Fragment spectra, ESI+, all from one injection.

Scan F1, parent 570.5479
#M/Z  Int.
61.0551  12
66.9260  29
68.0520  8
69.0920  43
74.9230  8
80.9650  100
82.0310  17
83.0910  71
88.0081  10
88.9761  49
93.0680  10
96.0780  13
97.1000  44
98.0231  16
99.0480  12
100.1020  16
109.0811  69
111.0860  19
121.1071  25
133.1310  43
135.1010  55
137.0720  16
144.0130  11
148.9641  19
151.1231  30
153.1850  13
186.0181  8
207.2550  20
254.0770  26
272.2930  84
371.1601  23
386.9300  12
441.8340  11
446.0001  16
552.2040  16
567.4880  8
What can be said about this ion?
No annotation. Eluted at 3182 s.

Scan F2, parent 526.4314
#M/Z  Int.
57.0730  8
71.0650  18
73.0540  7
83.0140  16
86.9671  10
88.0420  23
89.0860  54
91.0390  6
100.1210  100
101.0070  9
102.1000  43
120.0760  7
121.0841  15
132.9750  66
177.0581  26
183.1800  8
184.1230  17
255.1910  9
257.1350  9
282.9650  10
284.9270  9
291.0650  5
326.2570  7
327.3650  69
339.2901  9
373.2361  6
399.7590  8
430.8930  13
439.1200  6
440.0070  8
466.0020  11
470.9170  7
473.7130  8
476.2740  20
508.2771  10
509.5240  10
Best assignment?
Unknown. Eluted at 3184 s.

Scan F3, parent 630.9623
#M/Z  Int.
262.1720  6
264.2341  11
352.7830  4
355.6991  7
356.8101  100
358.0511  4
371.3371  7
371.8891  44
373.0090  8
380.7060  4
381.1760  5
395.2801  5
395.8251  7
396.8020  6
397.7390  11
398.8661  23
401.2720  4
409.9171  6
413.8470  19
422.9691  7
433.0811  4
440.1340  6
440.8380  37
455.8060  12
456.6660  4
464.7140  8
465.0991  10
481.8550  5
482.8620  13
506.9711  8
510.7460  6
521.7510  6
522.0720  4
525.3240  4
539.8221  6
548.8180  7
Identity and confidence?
Reads as inorganic or metal-containing ion. Confidence 0.65. Eluted at 3184 s.

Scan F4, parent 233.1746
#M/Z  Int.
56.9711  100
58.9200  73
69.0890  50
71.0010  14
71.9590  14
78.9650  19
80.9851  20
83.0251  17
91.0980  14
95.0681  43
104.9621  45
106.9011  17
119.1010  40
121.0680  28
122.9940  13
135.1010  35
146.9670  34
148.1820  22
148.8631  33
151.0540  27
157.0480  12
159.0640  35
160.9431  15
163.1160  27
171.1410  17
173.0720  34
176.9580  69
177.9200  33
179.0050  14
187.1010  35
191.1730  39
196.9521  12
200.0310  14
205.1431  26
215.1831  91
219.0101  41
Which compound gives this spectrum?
Neutral losses: C2H4 to 205.1431. Eluted at 3190 s.

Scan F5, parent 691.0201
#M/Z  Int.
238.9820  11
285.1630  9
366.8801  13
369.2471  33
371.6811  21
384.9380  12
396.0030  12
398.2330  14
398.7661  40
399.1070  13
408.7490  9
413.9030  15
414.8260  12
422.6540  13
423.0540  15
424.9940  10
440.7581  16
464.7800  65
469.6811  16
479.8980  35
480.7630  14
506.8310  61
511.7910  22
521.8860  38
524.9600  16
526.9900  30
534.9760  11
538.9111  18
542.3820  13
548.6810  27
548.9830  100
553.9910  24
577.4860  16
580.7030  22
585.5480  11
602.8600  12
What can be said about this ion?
Reads as inorganic or metal-containing ion. Confidence 0.65. Eluted at 3190 s.

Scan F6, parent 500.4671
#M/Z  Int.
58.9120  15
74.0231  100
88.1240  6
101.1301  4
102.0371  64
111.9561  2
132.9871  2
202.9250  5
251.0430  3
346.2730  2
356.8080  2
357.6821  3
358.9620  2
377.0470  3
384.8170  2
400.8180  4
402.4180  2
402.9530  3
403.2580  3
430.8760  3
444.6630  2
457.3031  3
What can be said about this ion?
Best ion formula, uncertain: C30H62NO4+. Confidence 0.54. Eluted at 3191 s.
Fragment ions: m/z 74.0231 C2H4NO2+

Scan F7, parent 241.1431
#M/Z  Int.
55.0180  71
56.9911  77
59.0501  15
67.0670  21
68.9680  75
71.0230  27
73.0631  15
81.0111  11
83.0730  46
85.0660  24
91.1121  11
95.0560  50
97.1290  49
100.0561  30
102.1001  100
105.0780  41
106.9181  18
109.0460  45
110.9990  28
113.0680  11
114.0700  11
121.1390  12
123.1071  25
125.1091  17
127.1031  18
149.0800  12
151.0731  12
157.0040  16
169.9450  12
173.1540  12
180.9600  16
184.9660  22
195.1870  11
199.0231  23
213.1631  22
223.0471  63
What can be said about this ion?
No confident match or formula. Eluted at 3191 s.

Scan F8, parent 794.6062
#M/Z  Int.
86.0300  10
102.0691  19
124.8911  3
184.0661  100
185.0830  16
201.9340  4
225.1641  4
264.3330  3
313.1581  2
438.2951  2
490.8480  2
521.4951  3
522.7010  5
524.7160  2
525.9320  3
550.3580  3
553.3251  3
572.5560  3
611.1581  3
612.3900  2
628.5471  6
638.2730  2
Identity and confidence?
Best ion formula, uncertain: C46H85NO7P+. Eluted at 3192 s.

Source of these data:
Organism or sample type: Homo sapiens
Instrument: Orbitrap Eclipse
Material: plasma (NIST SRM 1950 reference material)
Method: MS/MS in quadrupole linear ion trap
Dataset: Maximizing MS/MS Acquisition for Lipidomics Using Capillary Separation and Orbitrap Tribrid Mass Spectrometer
Tags: lipidomics, nanoLC, tribrid instrument
Repository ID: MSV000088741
